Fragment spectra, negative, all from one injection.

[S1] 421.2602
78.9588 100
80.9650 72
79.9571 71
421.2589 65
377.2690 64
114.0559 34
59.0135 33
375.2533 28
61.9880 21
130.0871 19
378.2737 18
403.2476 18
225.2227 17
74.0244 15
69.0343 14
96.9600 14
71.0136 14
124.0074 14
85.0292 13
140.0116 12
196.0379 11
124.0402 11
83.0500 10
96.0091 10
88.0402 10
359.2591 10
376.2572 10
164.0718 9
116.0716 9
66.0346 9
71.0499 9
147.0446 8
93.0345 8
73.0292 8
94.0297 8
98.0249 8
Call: Precursor loses CO2 to 377.2690, CH2O2 to 375.2533. Low-mass fragments fit 130.0871 C6H12NO2-, 124.0402 C6H6NO2-, 116.0716 C5H10NO2-, 114.0559 C5H8NO2-, 98.0249 C4H4NO2-, 96.0091 C4H2NO2-, 94.0297 C5H4NO-, 93.0345 C6H5O-, 88.0402 C3H6NO2-, 85.0292 C4H5O2-, 83.0500 C5H7O-, 74.0244 C2H4NO2-, 73.0292 C3H5O2-, 71.0499 C4H7O-, 71.0136 C3H3O2-, 69.0343 C4H5O-, 66.0346 C4H4N-, 59.0135 C2H3O2-. Formula: undetermined. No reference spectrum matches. Eluted at 289 s. Collision energy 77.

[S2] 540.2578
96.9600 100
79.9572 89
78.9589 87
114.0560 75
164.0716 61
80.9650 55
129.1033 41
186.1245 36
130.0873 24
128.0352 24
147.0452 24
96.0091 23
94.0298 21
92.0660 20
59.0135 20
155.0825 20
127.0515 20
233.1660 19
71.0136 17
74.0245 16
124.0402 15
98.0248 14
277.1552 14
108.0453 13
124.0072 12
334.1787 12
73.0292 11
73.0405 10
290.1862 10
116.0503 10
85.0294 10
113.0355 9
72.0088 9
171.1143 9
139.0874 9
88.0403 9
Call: Low-mass fragments fit 155.0825 C7H11N2O2-, 139.0874 C7H11N2O-, 130.0873 C6H12NO2-, 129.1033 C6H13N2O-, 128.0352 C5H6NO3-, 127.0515 C5H7N2O2-, 124.0402 C6H6NO2-, 116.0503 C8H6N-, 114.0560 C5H8NO2-, 113.0355 C4H5N2O2-, 108.0453 C6H6NO-, 98.0248 C4H4NO2-, 96.0091 C4H2NO2-, 94.0298 C5H4NO-, 88.0403 C3H6NO2-, 85.0294 C4H5O2-, 74.0245 C2H4NO2-, 73.0405 C2H5N2O-, 73.0292 C3H5O2-, 72.0088 C2H2NO2-, 71.0136 C3H3O2-, 59.0135 C2H3O2-. Possible markers: 74.0245 (glycinate). Formula: undetermined. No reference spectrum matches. Eluted at 286 s. Collision energy 77.

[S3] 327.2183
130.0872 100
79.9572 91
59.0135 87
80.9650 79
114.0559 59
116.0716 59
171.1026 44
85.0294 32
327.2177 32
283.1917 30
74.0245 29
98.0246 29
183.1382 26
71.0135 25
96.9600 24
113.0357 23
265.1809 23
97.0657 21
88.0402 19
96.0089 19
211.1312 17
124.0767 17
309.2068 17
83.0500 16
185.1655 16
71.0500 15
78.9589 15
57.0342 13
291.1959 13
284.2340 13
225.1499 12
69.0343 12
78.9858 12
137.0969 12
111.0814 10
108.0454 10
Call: Low-mass fragments fit 171.1026 C9H15O3-, 137.0969 C9H13O-, 124.0767 C7H10NO-, 116.0716 C5H10NO2-, 114.0559 C5H8NO2-, 113.0357 C4H5N2O2-, 111.0814 C7H11O-, 108.0454 C6H6NO-, 98.0246 C4H4NO2-, 97.0657 C6H9O-, 96.0089 C4H2NO2-, 88.0402 C3H6NO2-, 85.0294 C4H5O2-, 83.0500 C5H7O-, 74.0245 C2H4NO2-, 71.0500 C4H7O-, 71.0135 C3H3O2-, 69.0343 C4H5O-, 59.0135 C2H3O2-, 57.0342 C3H5O-. Possible markers: 74.0245 (glycinate). Formula: undetermined. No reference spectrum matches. The spectrum may be mixed. Eluted at 288 s. Collision energy 77.

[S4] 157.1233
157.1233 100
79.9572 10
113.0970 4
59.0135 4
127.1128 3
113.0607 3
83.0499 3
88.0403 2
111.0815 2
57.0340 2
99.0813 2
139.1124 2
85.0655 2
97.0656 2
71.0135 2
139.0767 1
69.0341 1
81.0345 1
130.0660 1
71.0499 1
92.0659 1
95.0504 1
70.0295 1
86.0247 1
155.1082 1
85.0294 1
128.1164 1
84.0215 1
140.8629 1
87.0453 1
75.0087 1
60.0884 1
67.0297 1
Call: Ion C9H17O2-, likely [M-H]- of C9H18O2; structure open. Eluted at 282 s. Collision energy 77.
Peaks:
- 57.0340 = C3H5O-
- 59.0135 = C2H3O2-
- 69.0341 = C4H5O-
- 71.0135 = C3H3O2-
- 71.0499 = C4H7O-
- 81.0345 = C5H5O-
- 83.0499 = C5H7O-
- 85.0294 = C4H5O2-
- 85.0655 = C5H9O-
- 87.0453 = C4H7O2-
- 95.0504 = C6H7O-
- 97.0656 = C6H9O-
- 99.0813 = C6H11O-
- 111.0815 = C7H11O-
- 113.0607 = C6H9O2-
- 113.0970 = C7H13O-
- 127.1128 = C8H15O-
- 139.1124 = C9H15O-
- 157.1233 = precursor
Structure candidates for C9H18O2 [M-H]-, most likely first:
- 4-Methyl-octanoic Acid, CCCCC(C)CCC(=O)O 16%
- Perlargonic acid, CCCCCCCCC(=O)O 9%
- 6-methyloctanoic acid, CCC(C)CCCCC(=O)O 6%
- 2-ethylheptanoic acid, CCCCCC(CC)C(=O)O 3%
- something else 66%

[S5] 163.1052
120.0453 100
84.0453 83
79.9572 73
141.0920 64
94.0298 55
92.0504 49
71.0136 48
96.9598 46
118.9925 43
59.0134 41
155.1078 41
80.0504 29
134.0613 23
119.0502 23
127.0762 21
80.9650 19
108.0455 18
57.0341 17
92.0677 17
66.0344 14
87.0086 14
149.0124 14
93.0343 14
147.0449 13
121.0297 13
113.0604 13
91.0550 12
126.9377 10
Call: Formula: undetermined. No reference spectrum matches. The spectrum may be mixed. Eluted at 286 s. Collision energy 77.

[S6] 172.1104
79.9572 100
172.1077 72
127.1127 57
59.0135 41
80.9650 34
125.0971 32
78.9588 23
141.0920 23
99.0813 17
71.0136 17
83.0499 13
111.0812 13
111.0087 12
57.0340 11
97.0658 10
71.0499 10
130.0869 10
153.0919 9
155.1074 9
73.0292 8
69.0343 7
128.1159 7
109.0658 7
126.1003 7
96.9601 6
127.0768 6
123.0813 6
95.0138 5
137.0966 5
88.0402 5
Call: Low-mass fragments fit 155.1074 C9H15O2-, 141.0920 C8H13O2-, 130.0869 C6H12NO2-, 127.1127 C8H15O-, 127.0768 C7H11O2-, 125.0971 C8H13O-, 111.0812 C7H11O-, 99.0813 C6H11O-, 97.0658 C6H9O-, 83.0499 C5H7O-, 73.0292 C3H5O2-, 71.0499 C4H7O-, 71.0136 C3H3O2-, 69.0343 C4H5O-, 59.0135 C2H3O2-, 57.0340 C3H5O-. Formula: undetermined. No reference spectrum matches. Eluted at 283 s. Collision energy 77.

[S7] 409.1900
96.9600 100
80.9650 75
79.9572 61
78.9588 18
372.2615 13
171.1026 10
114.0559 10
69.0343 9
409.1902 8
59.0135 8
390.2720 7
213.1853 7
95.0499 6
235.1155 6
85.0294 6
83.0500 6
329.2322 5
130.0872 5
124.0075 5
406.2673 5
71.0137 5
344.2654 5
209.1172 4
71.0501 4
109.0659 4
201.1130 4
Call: Low-mass fragments fit 171.1026 C9H15O3-, 114.0559 C5H8NO2-, 95.0499 C6H7O-, 85.0294 C4H5O2-, 83.0500 C5H7O-, 69.0343 C4H5O-, 59.0135 C2H3O2-. Tentative formulas, best first: C18H33O8S- (score 0.17, explains 69%). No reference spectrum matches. The spectrum may be mixed. Eluted at 284 s. Collision energy 77.

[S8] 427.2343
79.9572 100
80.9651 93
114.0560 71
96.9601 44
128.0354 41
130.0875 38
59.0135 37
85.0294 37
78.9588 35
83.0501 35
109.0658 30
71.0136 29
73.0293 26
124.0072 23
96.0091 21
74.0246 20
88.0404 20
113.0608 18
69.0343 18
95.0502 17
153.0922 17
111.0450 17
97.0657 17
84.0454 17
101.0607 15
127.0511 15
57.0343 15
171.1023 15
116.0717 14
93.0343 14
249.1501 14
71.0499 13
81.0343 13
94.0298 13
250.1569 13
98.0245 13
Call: Tentative composition C22H35O8-. Some main peaks are unassigned, so the spectrum may be mixed. Eluted at 285 s. Collision energy 77.

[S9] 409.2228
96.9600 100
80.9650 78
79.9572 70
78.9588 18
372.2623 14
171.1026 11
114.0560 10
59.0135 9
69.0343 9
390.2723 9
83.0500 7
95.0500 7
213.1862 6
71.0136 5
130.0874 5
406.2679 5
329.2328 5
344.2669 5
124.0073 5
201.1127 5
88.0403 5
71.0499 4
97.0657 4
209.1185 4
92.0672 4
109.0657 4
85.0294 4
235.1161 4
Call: Low-mass fragments fit 171.1026 C9H15O3-, 130.0874 C6H12NO2-, 114.0560 C5H8NO2-, 95.0500 C6H7O-, 83.0500 C5H7O-, 71.0136 C3H3O2-, 69.0343 C4H5O-, 59.0135 C2H3O2-. Formula: undetermined. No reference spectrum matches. The spectrum may be mixed. Eluted at 284 s. Collision energy 77.

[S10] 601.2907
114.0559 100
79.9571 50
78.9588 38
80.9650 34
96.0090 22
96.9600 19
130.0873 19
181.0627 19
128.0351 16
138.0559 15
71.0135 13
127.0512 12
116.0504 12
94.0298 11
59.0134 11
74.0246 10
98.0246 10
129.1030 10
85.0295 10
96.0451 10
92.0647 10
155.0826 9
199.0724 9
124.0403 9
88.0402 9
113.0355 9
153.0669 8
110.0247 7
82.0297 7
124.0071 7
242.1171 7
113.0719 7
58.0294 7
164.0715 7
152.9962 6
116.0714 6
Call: Low-mass fragments fit 155.0826 C7H11N2O2-, 153.0669 C7H9N2O2-, 138.0559 C7H8NO2-, 130.0873 C6H12NO2-, 129.1030 C6H13N2O-, 128.0351 C5H6NO3-, 127.0512 C5H7N2O2-, 124.0403 C6H6NO2-, 116.0714 C5H10NO2-, 116.0504 C8H6N-, 114.0559 C5H8NO2-, 113.0719 C5H9N2O-, 113.0355 C4H5N2O2-, 110.0247 C5H4NO2-, 98.0246 C4H4NO2-, 96.0451 C5H6NO-, 96.0090 C4H2NO2-, 94.0298 C5H4NO-, 88.0402 C3H6NO2-, 85.0295 C4H5O2-, 82.0297 C4H4NO-, 74.0246 C2H4NO2-, 71.0135 C3H3O2-, 59.0134 C2H3O2-, 58.0294 C2H4NO-. Formula: undetermined. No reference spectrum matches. Eluted at 290 s. Collision energy 77.

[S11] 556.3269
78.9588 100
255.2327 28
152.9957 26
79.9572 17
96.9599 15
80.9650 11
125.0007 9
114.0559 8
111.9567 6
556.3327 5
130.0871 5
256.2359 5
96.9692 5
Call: Low-mass fragments fit 130.0871 C6H12NO2-, 114.0559 C5H8NO2-. Formula: undetermined. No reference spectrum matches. Eluted at 290 s. Collision energy 77.

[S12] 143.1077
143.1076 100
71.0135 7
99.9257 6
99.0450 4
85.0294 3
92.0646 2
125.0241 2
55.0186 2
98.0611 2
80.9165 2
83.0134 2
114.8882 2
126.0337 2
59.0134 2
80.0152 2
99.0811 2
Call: Ion C8H15O2-, likely [M-H]- of C8H16O2; structure open. Eluted at 287 s. Collision energy 77.

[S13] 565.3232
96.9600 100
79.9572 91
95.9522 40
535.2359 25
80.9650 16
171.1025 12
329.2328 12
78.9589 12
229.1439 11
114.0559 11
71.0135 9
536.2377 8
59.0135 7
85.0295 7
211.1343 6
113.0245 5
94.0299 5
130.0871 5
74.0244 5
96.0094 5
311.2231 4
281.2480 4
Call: Low-mass fragments fit 171.1025 C9H15O3-, 130.0871 C6H12NO2-, 114.0559 C5H8NO2-, 113.0245 C5H5O3-, 94.0299 C5H4NO-, 85.0295 C4H5O2-, 71.0135 C3H3O2-, 59.0135 C2H3O2-. Formula: undetermined. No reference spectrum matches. The spectrum may be mixed. Eluted at 282 s. Collision energy 77.

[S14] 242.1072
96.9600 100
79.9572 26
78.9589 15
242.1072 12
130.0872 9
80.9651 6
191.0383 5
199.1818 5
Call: Tentative formulas, best first: C8H20NO5S- (score 0.29, explains 66%). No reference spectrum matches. The spectrum may be mixed. Eluted at 284 s. Collision energy 77.

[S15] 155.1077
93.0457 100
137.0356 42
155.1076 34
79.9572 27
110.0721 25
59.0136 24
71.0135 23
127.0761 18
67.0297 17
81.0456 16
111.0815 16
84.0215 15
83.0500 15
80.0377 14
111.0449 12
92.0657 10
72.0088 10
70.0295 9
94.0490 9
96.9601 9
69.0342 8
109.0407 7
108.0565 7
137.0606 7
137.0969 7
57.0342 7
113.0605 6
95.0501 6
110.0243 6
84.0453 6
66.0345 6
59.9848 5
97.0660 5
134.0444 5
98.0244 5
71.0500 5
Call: Tentative composition C9H15O2-. Some main peaks are unassigned, so the spectrum may be mixed. Eluted at 282 s. Collision energy 77.

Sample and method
Study organism: Mus musculus
Acquired on: Thermo Q Exactive Orbitrap
Sample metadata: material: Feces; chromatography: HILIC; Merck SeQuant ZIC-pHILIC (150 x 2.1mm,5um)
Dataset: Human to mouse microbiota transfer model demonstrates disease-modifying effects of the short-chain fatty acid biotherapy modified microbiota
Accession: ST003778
